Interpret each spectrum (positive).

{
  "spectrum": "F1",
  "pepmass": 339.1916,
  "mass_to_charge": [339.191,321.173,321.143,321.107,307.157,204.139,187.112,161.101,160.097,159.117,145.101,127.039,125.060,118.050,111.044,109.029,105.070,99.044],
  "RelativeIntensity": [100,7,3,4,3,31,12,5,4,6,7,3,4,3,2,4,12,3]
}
Tentative composition C17H27N2O5+. Estimated probability 0.56. Retention 6.7 min.
Assigned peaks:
99.044: C5H7O2+
105.070: C8H9+
109.029: C6H5O2+
111.044: C6H7O2+
118.050: C4H8NO3+
125.060: C7H9O2+
127.039: C6H7O3+
145.101: C11H13+
159.117: C12H15+
160.097: C7H14NO3+
187.112: C13H15O+
204.139: C13H18NO+
339.191: C17H27N2O5+ (precursor)

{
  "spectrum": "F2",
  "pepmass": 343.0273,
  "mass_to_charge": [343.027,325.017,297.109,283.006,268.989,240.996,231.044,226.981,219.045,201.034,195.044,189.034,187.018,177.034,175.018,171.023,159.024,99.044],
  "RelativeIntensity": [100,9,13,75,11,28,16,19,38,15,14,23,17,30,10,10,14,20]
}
Tentative composition C17H11O6S+. Estimated probability 0.56. Retention 6.5 min.
Assigned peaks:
195.044: C13H7O2+
325.017: C17H9O5S+
343.027: C17H11O6S+ (precursor)

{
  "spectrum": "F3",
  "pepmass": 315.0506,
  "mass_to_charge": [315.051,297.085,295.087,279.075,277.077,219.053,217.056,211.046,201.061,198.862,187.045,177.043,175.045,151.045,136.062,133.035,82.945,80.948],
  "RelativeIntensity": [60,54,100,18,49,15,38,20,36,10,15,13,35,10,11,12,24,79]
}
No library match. No confident formula. By mass alone: 136.062 C5H6N5+. Retention 5.4 min.

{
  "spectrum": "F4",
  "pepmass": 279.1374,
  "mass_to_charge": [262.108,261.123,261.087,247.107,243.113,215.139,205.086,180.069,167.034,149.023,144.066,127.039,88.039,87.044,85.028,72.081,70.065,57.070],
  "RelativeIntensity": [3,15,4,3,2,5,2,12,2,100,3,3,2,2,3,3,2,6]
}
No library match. Formula candidates: C11H23N2O4S+ (score 0.86, explains 70%). The first would be C11H22N2O4S as [M+H]+. If C11H23N2O4S+: main product ions: 215.139 C10H19N2O3+, 180.069 C6H14NO3S+, 149.023 C8H5O3+, 57.070 C4H9+. Retention 6.8 min.

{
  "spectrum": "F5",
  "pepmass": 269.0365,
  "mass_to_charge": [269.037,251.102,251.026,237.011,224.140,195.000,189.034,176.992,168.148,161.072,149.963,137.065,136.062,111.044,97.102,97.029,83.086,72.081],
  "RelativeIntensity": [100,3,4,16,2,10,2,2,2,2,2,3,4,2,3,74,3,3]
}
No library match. Formula candidates: C16H10ClO2+ (score 0.59, explains 58%); C15H10O3P+ (score 0.10, explains 58%). If C16H10ClO2+: fragments: 251.026 C16H8ClO+, 97.029 C5H5O2+. Losses from the precursor: CH4O to 237.011. Retention 6.5 min.

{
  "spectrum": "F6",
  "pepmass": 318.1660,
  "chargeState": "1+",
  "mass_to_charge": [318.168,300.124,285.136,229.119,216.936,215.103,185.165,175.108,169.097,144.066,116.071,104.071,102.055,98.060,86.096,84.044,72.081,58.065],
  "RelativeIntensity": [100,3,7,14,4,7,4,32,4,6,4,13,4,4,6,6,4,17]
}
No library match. Formula candidates: C13H24N3O6+ (score 0.41, explains 84%). By mass alone: 169.097 C8H13N2O2+, 144.066 C6H10NO3+, 116.071 C5H10NO2+, 104.071 C4H10NO2+, 102.055 C4H8NO2+, 98.060 C5H8NO+, 86.096 C5H12N+, 84.044 C4H6NO+, 72.081 C4H10N+, 58.065 C3H8N+. Possible markers: 86.096 (leucine or isoleucine immonium), 84.044 (glutamate or glutamine fragment). Retention 6.8 min.

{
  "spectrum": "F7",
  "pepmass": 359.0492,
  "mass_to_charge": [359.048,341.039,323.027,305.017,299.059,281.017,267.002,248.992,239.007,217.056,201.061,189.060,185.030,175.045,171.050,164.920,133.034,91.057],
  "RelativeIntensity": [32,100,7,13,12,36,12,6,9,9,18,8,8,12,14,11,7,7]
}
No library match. Formula candidates: C9H16N2O11P+ (score 0.31, explains 63%). Losses from the precursor: H2O to 341.039, 3 H2O to 305.017. Retention 4.9 min.

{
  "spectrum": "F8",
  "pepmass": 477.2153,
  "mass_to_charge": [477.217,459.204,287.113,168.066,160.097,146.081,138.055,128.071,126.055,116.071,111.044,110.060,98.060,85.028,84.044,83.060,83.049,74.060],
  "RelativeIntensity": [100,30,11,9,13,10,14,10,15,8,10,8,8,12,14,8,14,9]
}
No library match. No confident formula. Losses from the precursor: H2O to 459.204. By mass alone: 160.097 C7H14NO3+, 146.081 C6H12NO3+, 138.055 C7H8NO2+, 128.071 C6H10NO2+, 126.055 C6H8NO2+, 116.071 C5H10NO2+, 111.044 C6H7O2+, 110.060 C6H8NO+, 98.060 C5H8NO+, 85.028 C4H5O2+, 84.044 C4H6NO+, 83.060 C4H7N2+, 83.049 C5H7O+, 74.060 C3H8NO+. Possible markers: 84.044 (glutamate or glutamine fragment). Retention 6.6 min.

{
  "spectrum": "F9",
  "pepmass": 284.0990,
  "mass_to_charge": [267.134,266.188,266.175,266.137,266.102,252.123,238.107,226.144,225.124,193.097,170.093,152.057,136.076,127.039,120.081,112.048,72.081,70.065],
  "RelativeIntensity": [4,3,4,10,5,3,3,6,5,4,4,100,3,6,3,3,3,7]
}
Likely formula C10H13N5O5 ([M+H]+, ion C10H14N5O5+). Estimated probability 0.78. Retention 6.7 min.
Assigned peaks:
70.065: C4H8N+
127.039: C6H7O3+
152.057: C5H6N5O+

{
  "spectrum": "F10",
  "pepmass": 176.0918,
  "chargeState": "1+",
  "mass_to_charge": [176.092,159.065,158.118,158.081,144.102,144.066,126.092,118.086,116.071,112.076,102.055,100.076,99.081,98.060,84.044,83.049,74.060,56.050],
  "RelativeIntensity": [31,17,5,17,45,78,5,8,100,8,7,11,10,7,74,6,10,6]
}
[M+H]+ of C7H13NO4; a weak lead is dimethyl 2-aminopentanedioate, COC(=O)CCC(N)C(=O)OC or something close to it. Estimated probability 0.51. Retention 6.7 min.
Ranked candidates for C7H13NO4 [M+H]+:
dimethyl 2-aminopentanedioate, COC(=O)CCC(N)C(=O)OC: 39%
something else: 61%
Assigned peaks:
56.050: C3H6N+
74.060: C3H8NO+
83.049: C5H7O+
84.044: C4H6NO+
98.060: C5H8NO+
99.081: C6H11O+
100.076: C5H10NO+
102.055: C4H8NO2+
112.076: C6H10NO+
116.071: C5H10NO2+
118.086: C5H12NO2+
144.066: C6H10NO3+
158.081: C7H12NO3+
159.065: C7H11O4+
176.092: C7H14NO4+ (precursor)

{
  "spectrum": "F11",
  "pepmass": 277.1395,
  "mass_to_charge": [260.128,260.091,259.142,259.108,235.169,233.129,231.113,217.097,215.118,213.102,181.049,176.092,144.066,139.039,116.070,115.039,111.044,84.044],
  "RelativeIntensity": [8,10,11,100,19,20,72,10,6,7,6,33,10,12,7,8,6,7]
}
Tentative composition C11H21N2O6+. Another ion of the same compound would help confirm this. Retention 7.0 min.

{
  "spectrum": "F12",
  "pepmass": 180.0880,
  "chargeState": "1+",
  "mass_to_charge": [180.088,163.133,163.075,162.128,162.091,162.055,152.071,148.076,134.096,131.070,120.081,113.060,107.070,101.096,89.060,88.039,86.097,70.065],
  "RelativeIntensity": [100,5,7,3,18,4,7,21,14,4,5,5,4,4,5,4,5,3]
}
Tentative composition C7H10N5O+. This spectrum alone may not be enough to confirm it. Retention 6.8 min.

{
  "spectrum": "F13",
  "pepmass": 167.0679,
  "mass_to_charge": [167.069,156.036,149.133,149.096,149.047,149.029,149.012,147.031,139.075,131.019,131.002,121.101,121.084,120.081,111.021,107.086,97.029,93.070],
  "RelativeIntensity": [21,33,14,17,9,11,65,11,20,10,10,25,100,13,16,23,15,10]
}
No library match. No confident formula. By mass alone: 97.029 C5H5O2+. Retention 6.1 min.

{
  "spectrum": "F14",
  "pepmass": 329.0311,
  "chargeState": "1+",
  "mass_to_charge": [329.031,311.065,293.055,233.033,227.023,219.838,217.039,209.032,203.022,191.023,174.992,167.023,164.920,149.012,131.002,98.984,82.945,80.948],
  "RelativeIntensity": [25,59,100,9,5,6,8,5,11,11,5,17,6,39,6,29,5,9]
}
Likely iron adduct ion: FeC10H15N3O6+. Estimated probability 0.56. Retention 6.0 min.

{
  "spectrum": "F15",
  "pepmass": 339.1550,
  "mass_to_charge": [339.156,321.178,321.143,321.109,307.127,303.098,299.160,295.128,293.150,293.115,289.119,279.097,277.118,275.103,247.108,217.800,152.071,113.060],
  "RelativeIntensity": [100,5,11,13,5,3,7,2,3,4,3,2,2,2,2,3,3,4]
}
Tentative composition C16H23N2O6+. Estimated probability 0.65. Retention 7.0 min.
Assigned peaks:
113.060: C6H9O2+
152.071: C8H10NO2+
247.108: C13H15N2O3+
275.103: C14H15N2O4+
277.118: C14H17N2O4+
279.097: C13H15N2O5+
289.119: C15H17N2O4+
293.150: C15H21N2O4+
295.128: C14H19N2O5+
339.156: C16H23N2O6+ (precursor)

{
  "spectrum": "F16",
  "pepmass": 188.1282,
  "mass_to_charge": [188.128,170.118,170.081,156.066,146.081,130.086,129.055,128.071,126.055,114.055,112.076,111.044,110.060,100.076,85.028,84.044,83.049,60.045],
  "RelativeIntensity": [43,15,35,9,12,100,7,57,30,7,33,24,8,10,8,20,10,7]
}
Likely formula C9H17NO3 ([M+H]+, ion C9H18NO3+). Estimated probability 0.81. Retention 6.8 min.
Ranked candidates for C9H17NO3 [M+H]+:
CC(=O)CC(C)NCCCC(=O)O: 36%
CC(=O)CC(C)NC(C)(C)C(=O)O: 11%
something else: 53%
Assigned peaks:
60.045: C2H6NO+
83.049: C5H7O+
84.044: C4H6NO+
85.028: C4H5O2+
100.076: C5H10NO+
110.060: C6H8NO+
111.044: C6H7O2+
112.076: C6H10NO+
114.055: C5H8NO2+
126.055: C6H8NO2+
128.071: C6H10NO2+
129.055: C6H9O3+
130.086: C6H12NO2+
146.081: C6H12NO3+
170.118: C9H16NO2+
188.128: C9H18NO3+ (precursor)

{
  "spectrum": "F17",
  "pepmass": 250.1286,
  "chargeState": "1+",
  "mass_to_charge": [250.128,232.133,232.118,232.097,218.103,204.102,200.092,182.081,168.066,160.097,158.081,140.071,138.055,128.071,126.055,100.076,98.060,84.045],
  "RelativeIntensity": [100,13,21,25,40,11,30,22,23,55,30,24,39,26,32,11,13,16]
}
Likely formula C10H19NO6 ([M+H]+, ion C10H20NO6+). Estimated probability 0.83. Retention 6.7 min.
Assigned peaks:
84.045: C4H6NO+
98.060: C5H8NO+
100.076: C5H10NO+
126.055: C6H8NO2+
128.071: C6H10NO2+
138.055: C7H8NO2+
140.071: C7H10NO2+
158.081: C7H12NO3+
160.097: C7H14NO3+
168.066: C8H10NO3+
182.081: C9H12NO3+
200.092: C9H14NO4+
218.103: C9H16NO5+
232.118: C10H18NO5+
250.128: C10H20NO6+ (precursor)

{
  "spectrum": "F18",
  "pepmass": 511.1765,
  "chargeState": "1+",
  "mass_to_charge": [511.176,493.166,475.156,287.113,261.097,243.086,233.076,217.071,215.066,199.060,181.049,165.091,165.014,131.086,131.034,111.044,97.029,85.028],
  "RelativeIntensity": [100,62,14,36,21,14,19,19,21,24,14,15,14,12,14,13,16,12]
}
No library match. No confident formula. Losses from the precursor: H2O to 493.166, 2 H2O to 475.156. By mass alone: 165.091 C10H13O2+, 131.086 C10H11+, 131.034 C5H7O4+, 111.044 C6H7O2+, 97.029 C5H5O2+, 85.028 C4H5O2+. Retention 6.7 min.

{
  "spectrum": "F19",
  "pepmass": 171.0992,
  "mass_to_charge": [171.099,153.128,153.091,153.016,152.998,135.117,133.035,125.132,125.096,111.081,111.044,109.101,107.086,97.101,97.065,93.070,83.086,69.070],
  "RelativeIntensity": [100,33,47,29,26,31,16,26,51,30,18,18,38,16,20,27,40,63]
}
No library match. No confident formula. By mass alone: 111.044 C6H7O2+, 97.065 C6H9O+. Retention 6.0 min.

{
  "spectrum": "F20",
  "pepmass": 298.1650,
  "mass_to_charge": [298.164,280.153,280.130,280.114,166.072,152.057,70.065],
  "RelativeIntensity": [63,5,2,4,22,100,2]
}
Tentative composition C15H24NO5+. Another ion of the same compound would help confirm this. Retention 6.8 min.

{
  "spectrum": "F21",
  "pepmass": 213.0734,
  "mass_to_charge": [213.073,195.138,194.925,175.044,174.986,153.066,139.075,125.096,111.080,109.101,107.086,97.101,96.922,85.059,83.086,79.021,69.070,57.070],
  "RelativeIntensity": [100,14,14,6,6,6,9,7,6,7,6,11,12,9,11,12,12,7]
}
Tentative composition C8H14NaO5+. This scan alone may not settle the call. Retention 5.4 min.

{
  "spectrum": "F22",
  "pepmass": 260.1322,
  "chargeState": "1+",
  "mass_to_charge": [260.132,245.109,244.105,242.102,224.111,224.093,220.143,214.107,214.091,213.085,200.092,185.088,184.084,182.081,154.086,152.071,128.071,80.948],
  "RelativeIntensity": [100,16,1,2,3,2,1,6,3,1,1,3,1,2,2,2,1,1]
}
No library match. No confident formula. Losses from the precursor: 2 H2O to 224.111, C2H6O to 214.091. By mass alone: 154.086 C8H12NO2+, 128.071 C6H10NO2+. Retention 6.0 min.

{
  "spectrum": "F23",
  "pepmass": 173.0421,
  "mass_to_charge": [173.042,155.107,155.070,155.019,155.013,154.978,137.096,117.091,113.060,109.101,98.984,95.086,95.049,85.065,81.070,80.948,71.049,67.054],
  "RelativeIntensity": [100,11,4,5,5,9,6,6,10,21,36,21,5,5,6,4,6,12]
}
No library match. No confident formula. By mass alone: 71.049 C4H7O+. Retention 5.8 min.

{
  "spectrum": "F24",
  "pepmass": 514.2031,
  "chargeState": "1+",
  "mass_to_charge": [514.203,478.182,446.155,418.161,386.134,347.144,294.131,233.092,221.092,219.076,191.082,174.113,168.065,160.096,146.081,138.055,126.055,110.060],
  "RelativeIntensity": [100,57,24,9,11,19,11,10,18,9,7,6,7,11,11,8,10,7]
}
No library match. No confident formula. Losses from the precursor: 2 H2O to 478.182. By mass alone: 174.113 C8H16NO3+, 168.065 C8H10NO3+, 146.081 C6H12NO3+, 138.055 C7H8NO2+, 126.055 C6H8NO2+, 110.060 C6H8NO+. Retention 6.5 min.

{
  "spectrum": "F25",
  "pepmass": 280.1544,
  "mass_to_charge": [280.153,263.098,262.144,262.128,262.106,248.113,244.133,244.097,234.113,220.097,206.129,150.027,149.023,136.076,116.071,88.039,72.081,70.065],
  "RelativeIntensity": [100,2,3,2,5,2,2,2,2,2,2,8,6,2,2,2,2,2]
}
Tentative composition C15H22NO4+. Estimated probability 0.80. Retention 6.9 min.
Assigned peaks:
70.065: C4H8N+
72.081: C4H10N+
88.039: C3H6NO2+
116.071: C5H10NO2+
136.076: C8H10NO+
149.023: C8H5O3+
220.097: C12H14NO3+
234.113: C13H16NO3+
244.133: C15H18NO2+
262.144: C15H20NO3+
280.153: C15H22NO4+ (precursor)

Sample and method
Source given for the study: environmental samples
Preparation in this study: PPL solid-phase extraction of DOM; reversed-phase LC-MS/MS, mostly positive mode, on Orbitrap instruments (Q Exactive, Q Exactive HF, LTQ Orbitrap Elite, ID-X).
This injection: material: algae extract 45% in marine DOM; extract: PPL solid-phase extraction; method: laboratory 24
Project: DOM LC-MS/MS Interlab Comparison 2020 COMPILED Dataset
